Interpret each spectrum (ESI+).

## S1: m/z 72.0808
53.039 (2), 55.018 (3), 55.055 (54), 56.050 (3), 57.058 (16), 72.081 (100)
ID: The ion is C4H10N+. Estimated probability 1.00. RT = 262 s.
Peaks: 55.055: C4H7+ (loss of NH3); 56.050: C3H6N+ (loss of CH4); 72.081: precursor

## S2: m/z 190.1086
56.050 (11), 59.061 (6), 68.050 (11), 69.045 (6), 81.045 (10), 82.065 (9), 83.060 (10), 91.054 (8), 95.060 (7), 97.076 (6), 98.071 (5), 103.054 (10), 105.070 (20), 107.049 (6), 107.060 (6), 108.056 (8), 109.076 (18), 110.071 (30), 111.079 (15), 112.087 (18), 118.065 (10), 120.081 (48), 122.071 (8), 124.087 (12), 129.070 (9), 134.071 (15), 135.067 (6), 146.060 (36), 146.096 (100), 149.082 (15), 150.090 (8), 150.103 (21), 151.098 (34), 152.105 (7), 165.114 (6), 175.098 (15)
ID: Likely formula C9H11N5 ([M+H]+, ion C9H12N5+). A better scan would help confirm this. Estimated probability 0.72. RT = 265 s.
Possible structures for C9H11N5 [M+H]+ (probability): 0.13 4-methyl-6-(2-methylimidazol-1-yl)pyrimidin-2-amine, Cc1cc(-n2ccnc2C)nc(N)n1; 0.87 none of these
Peaks: 56.050: C3H6N+; 59.061: C2H7N2+; 68.050: C4H6N+; 69.045: C3H5N2+; 81.045: C4H5N2+; 82.065: C5H8N+; 83.060: C4H7N2+; 95.060: C5H7N2+ (loss of C4H5N3); 97.076: C5H9N2+ (loss of C4H3N3); 98.071: C4H8N3+ (loss of C5H4N2); 107.060: C6H7N2+ (loss of C3H5N3); 108.056: C5H6N3+ (loss of C4H6N2); 109.076: C6H9N2+ (loss of C3H3N3); 110.071: C5H8N3+ (loss of C4H4N2); 112.087: C5H10N3+ (loss of C4H2N2); 122.071: C6H8N3+ (loss of C3H4N2); 124.087: C6H10N3+ (loss of C3H2N2); 134.071: C7H8N3+ (loss of C2H4N2); 135.067: C6H7N4+ (loss of C3H5N); 149.082: C7H9N4+ (loss of C2H3N); 150.103: C8H12N3+ (loss of CN2); 151.098: C7H11N4+ (loss of C2HN)

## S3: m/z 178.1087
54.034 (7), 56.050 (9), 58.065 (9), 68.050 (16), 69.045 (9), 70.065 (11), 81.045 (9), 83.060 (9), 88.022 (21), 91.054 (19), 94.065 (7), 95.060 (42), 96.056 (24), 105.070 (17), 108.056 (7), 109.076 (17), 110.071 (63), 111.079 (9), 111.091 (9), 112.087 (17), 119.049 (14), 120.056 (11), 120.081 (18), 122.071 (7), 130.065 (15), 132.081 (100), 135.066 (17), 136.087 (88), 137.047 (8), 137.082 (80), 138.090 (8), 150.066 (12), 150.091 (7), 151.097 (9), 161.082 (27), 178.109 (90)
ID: The ion is C8H12N5+. Estimated probability 1.00. RT = 266 s.
Peaks: 54.034: C3H4N+; 56.050: C3H6N+; 58.065: C3H8N+; 68.050: C4H6N+; 69.045: C3H5N2+; 70.065: C4H8N+; 81.045: C4H5N2+ (loss of C4H7N3); 83.060: C4H7N2+ (loss of C4H5N3); 94.065: C6H8N+ (loss of C2H4N4); 95.060: C5H7N2+ (loss of C3H5N3); 96.056: C4H6N3+ (loss of C4H6N2); 108.056: C5H6N3+ (loss of C3H6N2); 109.076: C6H9N2+ (loss of C2H3N3); 110.071: C5H8N3+ (loss of C3H4N2); 111.091: C6H11N2+ (loss of C2HN3); 112.087: C5H10N3+ (loss of C3H2N2); 120.056: C6H6N3+ (loss of C2H6N2); 122.071: C6H8N3+ (loss of C2H4N2); 135.066: C6H7N4+ (loss of C2H5N); 136.087: C7H10N3+ (loss of CH2N2); 137.082: C6H9N4+ (loss of C2H3N); 151.097: C7H11N4+ (loss of HCN); 161.082: C8H9N4+ (loss of NH3); 178.109: precursor

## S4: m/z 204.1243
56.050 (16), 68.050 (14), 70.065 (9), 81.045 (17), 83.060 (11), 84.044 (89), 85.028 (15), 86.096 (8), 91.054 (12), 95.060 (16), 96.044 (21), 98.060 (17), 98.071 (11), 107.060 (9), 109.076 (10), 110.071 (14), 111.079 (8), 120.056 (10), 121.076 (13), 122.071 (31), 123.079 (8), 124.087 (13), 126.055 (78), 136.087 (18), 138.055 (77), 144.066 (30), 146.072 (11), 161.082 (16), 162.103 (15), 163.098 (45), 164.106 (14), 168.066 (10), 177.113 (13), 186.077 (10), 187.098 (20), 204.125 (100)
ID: Best ion formula, uncertain: C10H14N5+. A better scan would help confirm this. Estimated probability 0.79. RT = 269 s.
Peaks: 56.050: C3H6N+; 68.050: C4H6N+; 70.065: C4H8N+; 81.045: C4H5N2+; 83.060: C4H7N2+; 91.054: C7H7+; 95.060: C5H7N2+; 98.071: C4H8N3+; 107.060: C6H7N2+ (loss of C4H7N3); 109.076: C6H9N2+ (loss of C4H5N3); 110.071: C5H8N3+ (loss of C5H6N2); 120.056: C6H6N3+ (loss of C4H8N2); 121.076: C7H9N2+ (loss of C3H5N3); 122.071: C6H8N3+ (loss of C4H6N2); 124.087: C6H10N3+ (loss of C4H4N2); 136.087: C7H10N3+ (loss of C3H4N2); 146.072: C8H8N3+ (loss of C2H6N2); 161.082: C8H9N4+ (loss of C2H5N); 162.103: C9H12N3+ (loss of CH2N2); 163.098: C8H11N4+ (loss of C2H3N); 164.106: C8H12N4+•; 187.098: C10H11N4+ (loss of NH3); 204.125: precursor

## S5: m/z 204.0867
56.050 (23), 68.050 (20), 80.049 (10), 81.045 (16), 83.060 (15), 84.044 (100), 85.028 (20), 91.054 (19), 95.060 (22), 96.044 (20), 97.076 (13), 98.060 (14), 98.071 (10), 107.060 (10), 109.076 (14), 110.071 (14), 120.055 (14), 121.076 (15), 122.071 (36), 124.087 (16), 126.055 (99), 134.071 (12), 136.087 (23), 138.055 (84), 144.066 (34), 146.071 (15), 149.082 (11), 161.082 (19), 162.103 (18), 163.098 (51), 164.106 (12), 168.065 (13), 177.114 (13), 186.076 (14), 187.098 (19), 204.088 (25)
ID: Tentatively N-acetylglucosamine, CC(=O)NC1C(O)OC(CO)C(O)C1O or a related isomer (C8H15NO6, [M+H-H2O]+). Class: Organooxygen compounds. Estimated probability 0.65. RT = 269 s.
Possible structures for C8H15NO6 [M+H-H2O]+ (probability): 0.31 N-acetylglucosamine, CC(=O)NC1C(O)OC(CO)C(O)C1O; 0.09 N-Acetyl-D-Mannosamine, CC(=O)NC(C=O)C(O)C(O)C(O)CO; 0.60 none of these
Peaks: 56.050: C3H6N+; 68.050: C4H6N+; 80.049: C5H6N+; 84.044: C4H6NO+; 85.028: C4H5O2+; 91.054: C7H7+; 96.044: C5H6NO+; 98.060: C5H8NO+; 126.055: C6H8NO2+ (loss of C2H6O3); 138.055: C7H8NO2+ (loss of CH6O3); 144.066: C6H10NO3+ (loss of C2H4O2); 168.065: C8H10NO3+ (loss of 2 H2O); 186.076: C8H12NO4+ (loss of H2O); 204.088: precursor

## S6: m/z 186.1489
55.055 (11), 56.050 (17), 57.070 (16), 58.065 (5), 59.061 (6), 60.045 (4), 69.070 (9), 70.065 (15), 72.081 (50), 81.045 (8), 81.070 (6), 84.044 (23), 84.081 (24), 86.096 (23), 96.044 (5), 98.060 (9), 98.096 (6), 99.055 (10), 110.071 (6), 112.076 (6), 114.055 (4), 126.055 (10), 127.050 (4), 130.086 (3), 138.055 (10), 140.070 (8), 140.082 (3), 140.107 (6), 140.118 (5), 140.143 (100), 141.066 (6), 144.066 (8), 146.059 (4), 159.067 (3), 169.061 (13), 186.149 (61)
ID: Likely formula C10H19NO2 ([M+H]+, ion C10H20NO2+). Estimated probability 0.82. RT = 271 s.
Possible structures for C10H19NO2 [M+H]+ (probability): 0.06 3-methyl-2-(pent-4-enylamino)butanoic acid, C=CCCCNC(C(=O)O)C(C)C; 0.05 2-(cyclopentylamino)-3-methylbutanoic acid, CC(C)C(NC1CCCC1)C(=O)O; 0.04 3-methyl-2-(3-methylbut-2-enylamino)butanoic acid, CC(C)=CCNC(C(=O)O)C(C)C; 0.85 none of these
Peaks: 55.055: C4H7+; 56.050: C3H6N+; 57.070: C4H9+; 58.065: C3H8N+; 69.070: C5H9+; 70.065: C4H8N+; 72.081: C4H10N+; 81.070: C6H9+; 84.044: C4H6NO+; 84.081: C5H10N+; 86.096: C5H12N+; 96.044: C5H6NO+ (loss of C5H14O); 98.060: C5H8NO+ (loss of C5H12O); 98.096: C6H12N+ (loss of C4H8O2); 112.076: C6H10NO+ (loss of C4H10O); 140.107: C8H14NO+ (loss of C2H6O); 140.143: C9H18N+ (loss of CH2O2); 186.149: precursor

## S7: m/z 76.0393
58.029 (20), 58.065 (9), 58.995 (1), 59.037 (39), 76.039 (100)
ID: Likely formula C2H5NO2 ([M+H]+, ion C2H6NO2+). Estimated probability 0.99. RT = 274 s.
Possible structures for C2H5NO2 [M+H]+ (probability): 0.22 aci-nitroethane, CC=[N+]([O-])O; 0.11 Acetohydroxamic acid, CC(=O)NO; 0.04 N-hydroxy-N-methylformamide, CN(O)C=O; 0.03 N-methoxymethanimine oxide, C=[N+]([O-])OC; 0.60 none of these
Peaks: 58.029: C2H4NO+ (loss of H2O); 76.039: precursor

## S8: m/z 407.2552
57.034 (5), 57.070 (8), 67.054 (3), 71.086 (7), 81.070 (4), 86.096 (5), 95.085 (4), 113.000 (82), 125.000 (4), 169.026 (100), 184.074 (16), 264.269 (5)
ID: Likely formula C20H39O6P ([M+H]+, ion C20H40O6P+). Class: Glycerophospholipids. Estimated probability 0.81. RT = 275 s.
Possible structures (probability): 0.16 CCCCCCCCCCCCCCCC(=O)OCC1COP(=O)(OC)O1 as [M+H]+ (in silico); 0.09 CCCCCCCCCCCCCCCC(=O)OCC(O)COP(=O)(O)OC as [M+H-H2O]+; 0.75 none of these
Peaks: 57.034: C3H5O+; 57.070: C4H9+; 71.086: C5H11+; 81.070: C6H9+; 95.085: C7H11+; 113.000: CH6O4P+; 125.000: C2H6O4P+; 169.026: C4H10O5P+

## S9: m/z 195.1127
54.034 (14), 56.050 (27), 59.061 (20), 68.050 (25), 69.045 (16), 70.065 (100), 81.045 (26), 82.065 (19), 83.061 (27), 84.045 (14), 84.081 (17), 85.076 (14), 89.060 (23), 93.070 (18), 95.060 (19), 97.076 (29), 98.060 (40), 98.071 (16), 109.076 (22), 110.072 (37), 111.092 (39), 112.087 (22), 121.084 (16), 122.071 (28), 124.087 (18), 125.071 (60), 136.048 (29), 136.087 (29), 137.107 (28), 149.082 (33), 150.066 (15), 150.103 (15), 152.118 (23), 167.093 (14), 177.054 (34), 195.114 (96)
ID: Likely formula C10H14N2O2 ([M+H]+, ion C10H15N2O2+). Estimated probability 0.77. RT = 278 s.
Possible structures for C10H14N2O2 [M+H]+ (probability): 0.23 O=C1C2CCCN2C(=O)C2CCCN12; 0.77 none of these
Peaks: 54.034: C3H4N+; 56.050: C3H6N+; 59.061: C2H7N2+; 68.050: C4H6N+; 69.045: C3H5N2+; 70.065: C4H8N+; 81.045: C4H5N2+; 82.065: C5H8N+; 83.061: C4H7N2+; 84.045: C4H6NO+; 84.081: C5H10N+; 85.076: C4H9N2+; 93.070: C7H9+; 95.060: C5H7N2+; 97.076: C5H9N2+ (loss of C5H6O2); 98.060: C5H8NO+ (loss of C5H7NO); 109.076: C6H9N2+ (loss of C4H6O2); 111.092: C6H11N2+ (loss of C4H4O2); 125.071: C6H9N2O+ (loss of C4H6O); 137.107: C8H13N2+ (loss of C2H2O2); 195.114: precursor

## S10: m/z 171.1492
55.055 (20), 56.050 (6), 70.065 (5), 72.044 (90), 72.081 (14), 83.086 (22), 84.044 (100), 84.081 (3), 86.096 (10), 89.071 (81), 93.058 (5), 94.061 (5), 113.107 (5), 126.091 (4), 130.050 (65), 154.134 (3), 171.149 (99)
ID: Best ion formula, uncertain: C9H19N2O+. Estimated probability 0.57. RT = 278 s.
Peaks: 55.055: C4H7+; 56.050: C3H6N+; 70.065: C4H8N+; 72.044: C3H6NO+ (loss of C6H13N); 72.081: C4H10N+ (loss of C5H9NO); 83.086: C6H11+ (loss of C3H8N2O); 84.044: C4H6NO+ (loss of C5H13N); 86.096: C5H12N+ (loss of C4H7NO); 89.071: C3H9N2O+ (loss of C6H10); 113.107: C6H13N2+ (loss of C3H6O); 126.091: C7H12NO+ (loss of C2H7N); 171.149: precursor

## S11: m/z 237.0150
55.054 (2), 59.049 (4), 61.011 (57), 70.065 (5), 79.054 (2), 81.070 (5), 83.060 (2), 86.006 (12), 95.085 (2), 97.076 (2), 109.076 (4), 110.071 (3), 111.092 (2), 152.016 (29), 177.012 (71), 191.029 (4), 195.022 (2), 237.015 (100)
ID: Tentatively 2-(4,5-dihydro-1,3-thiazol-2-yl)-1,3-benzothiazol-6-ol, Oc1ccc2nc(C3=NCCS3)sc2c1 (C10H8N2OS2, [M+H]+). Estimated probability 0.52. RT = 280 s.
Possible structures for C10H8N2OS2 [M+H]+ (probability): 0.52 2-(4,5-dihydro-1,3-thiazol-2-yl)-1,3-benzothiazol-6-ol, Oc1ccc2nc(C3=NCCS3)sc2c1; 0.48 none of these
Peaks: 61.011: C2H5S+; 86.006: C3H4NS+; 152.016: C7H6NOS+ (loss of C3H3NS); 177.012: C8H5N2OS+ (loss of C2H4S); 237.015: precursor

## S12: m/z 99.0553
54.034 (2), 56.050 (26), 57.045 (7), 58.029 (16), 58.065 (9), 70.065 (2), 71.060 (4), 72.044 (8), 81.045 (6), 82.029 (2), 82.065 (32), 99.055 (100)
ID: The ion is C4H7N2O+. Estimated probability 1.00. RT = 280 s.
Peaks: 54.034: C3H4N+ (loss of CH3NO); 56.050: C3H6N+ (loss of HNCO); 57.045: C2H5N2+ (loss of C2H2O); 58.029: C2H4NO+ (loss of C2H3N); 71.060: C3H7N2+ (loss of CO); 72.044: C3H6NO+ (loss of HCN); 81.045: C4H5N2+ (loss of H2O); 82.029: C4H4NO+ (loss of NH3); 99.055: precursor

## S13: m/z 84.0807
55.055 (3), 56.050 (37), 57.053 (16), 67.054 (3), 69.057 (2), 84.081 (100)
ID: Likely formula C5H9N ([M+H]+, ion C5H10N+). Estimated probability 0.74. RT = 283 s.
Peaks: 55.055: C4H7+ (loss of CH3N); 56.050: C3H6N+ (loss of C2H4); 67.054: C5H7+ (loss of NH3); 84.081: precursor

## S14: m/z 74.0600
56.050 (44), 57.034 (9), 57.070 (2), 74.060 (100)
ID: Tentatively Aminoacetone, CC(=O)CN (C3H7NO, [M+H]+). Estimated probability 0.52. RT = 284 s.
Possible structures for C3H7NO [M+H]+ (probability): 0.52 Aminoacetone, CC(=O)CN; 0.48 none of these
Peaks: 56.050: C3H6N+ (loss of H2O); 57.034: C3H5O+ (loss of NH3); 74.060: precursor

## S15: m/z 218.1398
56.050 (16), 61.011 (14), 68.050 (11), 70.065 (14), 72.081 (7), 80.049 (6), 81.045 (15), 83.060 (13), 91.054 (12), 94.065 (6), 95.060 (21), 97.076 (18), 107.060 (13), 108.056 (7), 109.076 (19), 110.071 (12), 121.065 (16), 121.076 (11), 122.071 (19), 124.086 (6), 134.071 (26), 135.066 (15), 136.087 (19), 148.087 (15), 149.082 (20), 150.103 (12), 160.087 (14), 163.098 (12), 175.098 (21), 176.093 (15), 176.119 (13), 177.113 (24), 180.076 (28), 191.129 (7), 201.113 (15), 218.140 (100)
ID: The ion is C11H16N5+. A better scan would help confirm this. Estimated probability 0.93. RT = 285 s.
Peaks: 56.050: C3H6N+; 68.050: C4H6N+; 70.065: C4H8N+; 72.081: C4H10N+; 80.049: C5H6N+; 81.045: C4H5N2+; 83.060: C4H7N2+; 91.054: C7H7+; 94.065: C6H8N+; 95.060: C5H7N2+; 97.076: C5H9N2+; 107.060: C6H7N2+; 108.056: C5H6N3+; 109.076: C6H9N2+; 110.071: C5H8N3+; 121.076: C7H9N2+ (loss of C4H7N3); 122.071: C6H8N3+ (loss of C5H8N2); 124.086: C6H10N3+ (loss of C5H6N2); 134.071: C7H8N3+ (loss of C4H8N2); 135.066: C6H7N4+ (loss of C5H9N); 136.087: C7H10N3+ (loss of C4H6N2); 148.087: C8H10N3+ (loss of C3H6N2); 149.082: C7H9N4+ (loss of C4H7N); 150.103: C8H12N3+ (loss of C3H4N2); 160.087: C9H10N3+ (loss of C2H6N2); 163.098: C8H11N4+ (loss of C3H5N); 175.098: C9H11N4+ (loss of C2H5N); 176.093: C8H10N5+ (loss of C3H6); 176.119: C10H14N3+ (loss of CH2N2); 191.129: C10H15N4+ (loss of HCN); 201.113: C11H13N4+ (loss of NH3); 218.140: precursor

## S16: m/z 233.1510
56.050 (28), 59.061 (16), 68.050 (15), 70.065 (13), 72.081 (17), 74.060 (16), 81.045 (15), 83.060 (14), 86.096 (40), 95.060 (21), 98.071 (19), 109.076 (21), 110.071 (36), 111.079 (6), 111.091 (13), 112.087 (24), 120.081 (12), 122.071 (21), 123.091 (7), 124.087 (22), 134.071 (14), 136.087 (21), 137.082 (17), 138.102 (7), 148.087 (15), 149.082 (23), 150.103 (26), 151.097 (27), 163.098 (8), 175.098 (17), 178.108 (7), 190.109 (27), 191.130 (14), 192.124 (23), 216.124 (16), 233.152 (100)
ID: Best ion formula, uncertain: C11H17N6+. A better scan would help confirm this. Estimated probability 0.69. RT = 287 s.
Peaks: 56.050: C3H6N+; 59.061: C2H7N2+; 68.050: C4H6N+; 70.065: C4H8N+; 72.081: C4H10N+; 81.045: C4H5N2+; 83.060: C4H7N2+; 86.096: C5H12N+; 95.060: C5H7N2+; 98.071: C4H8N3+; 109.076: C6H9N2+; 110.071: C5H8N3+; 111.091: C6H11N2+; 112.087: C5H10N3+; 120.081: C8H10N+; 122.071: C6H8N3+; 123.091: C7H11N2+; 124.087: C6H10N3+; 134.071: C7H8N3+ (loss of C4H9N3); 136.087: C7H10N3+ (loss of C4H7N3); 137.082: C6H9N4+ (loss of C5H8N2); 138.102: C7H12N3+ (loss of C4H5N3); 148.087: C8H10N3+ (loss of C3H7N3); 149.082: C7H9N4+ (loss of C4H8N2); 150.103: C8H12N3+ (loss of C3H5N3); 151.097: C7H11N4+ (loss of C4H6N2); 163.098: C8H11N4+ (loss of C3H6N2); 175.098: C9H11N4+ (loss of C2H6N2); 178.108: C8H12N5+ (loss of C3H5N); 190.109: C9H12N5+ (loss of C2H5N); 191.130: C10H15N4+ (loss of CH2N2); 192.124: C9H14N5+ (loss of C2H3N); 216.124: C11H14N5+ (loss of NH3); 233.152: precursor

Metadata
Organism: Mus musculus
Instrument: Q Exactive
Run details: time: 89 days post infection; treatment: uninfected control; material: small intestine contents; method: C8 reverse phase, positive mode, Q Exactive ddMS2
Study: Mice GIMap Small-Intestine Positive
